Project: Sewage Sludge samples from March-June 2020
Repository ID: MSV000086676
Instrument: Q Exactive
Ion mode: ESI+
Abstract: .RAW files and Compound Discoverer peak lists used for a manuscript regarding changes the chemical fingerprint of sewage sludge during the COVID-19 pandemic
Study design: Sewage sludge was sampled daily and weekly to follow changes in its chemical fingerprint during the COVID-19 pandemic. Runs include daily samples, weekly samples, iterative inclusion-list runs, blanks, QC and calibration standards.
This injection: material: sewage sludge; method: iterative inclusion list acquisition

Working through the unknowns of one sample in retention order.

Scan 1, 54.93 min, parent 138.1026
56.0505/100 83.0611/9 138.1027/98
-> Ion C7H12N3+, likely [M+H]+ of C7H11N3; structure open. A better scan would help confirm this.

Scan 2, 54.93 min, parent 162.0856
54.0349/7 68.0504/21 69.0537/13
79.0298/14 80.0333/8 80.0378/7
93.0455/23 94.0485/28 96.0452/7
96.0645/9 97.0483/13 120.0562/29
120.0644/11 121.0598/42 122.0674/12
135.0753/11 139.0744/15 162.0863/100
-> Losses from the precursor: HCN to 135.0753. Composition C8H9N4+; not identified further. The selected precursor is its M+1 isotope peak.

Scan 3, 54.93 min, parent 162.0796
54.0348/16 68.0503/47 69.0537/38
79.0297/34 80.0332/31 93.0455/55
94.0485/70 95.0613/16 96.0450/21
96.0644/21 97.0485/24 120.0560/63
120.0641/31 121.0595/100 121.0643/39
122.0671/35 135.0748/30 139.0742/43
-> Fragments with one fitting formula: 120.0560 C6H6N3+, 96.0450 C5H6NO+, 93.0455 C5H5N2+, 79.0297 C4H3N2+, 68.0503 C4H6N+.

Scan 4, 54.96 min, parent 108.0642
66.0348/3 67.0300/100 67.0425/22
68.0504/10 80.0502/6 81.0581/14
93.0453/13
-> No annotation.

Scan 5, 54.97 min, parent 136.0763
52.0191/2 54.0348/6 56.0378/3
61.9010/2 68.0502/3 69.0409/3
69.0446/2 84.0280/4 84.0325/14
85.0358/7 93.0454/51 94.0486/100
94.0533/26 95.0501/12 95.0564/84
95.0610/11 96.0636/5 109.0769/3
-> Fragments with one fitting formula: 95.0610 C5H7N2+, 93.0454 C5H5N2+.

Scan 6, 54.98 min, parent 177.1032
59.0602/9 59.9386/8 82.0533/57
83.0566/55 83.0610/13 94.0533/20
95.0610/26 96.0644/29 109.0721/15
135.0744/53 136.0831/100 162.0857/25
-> Fragments with one fitting formula: 95.0610 C5H7N2+, 83.0610 C4H7N2+, 59.0602 C2H7N2+.
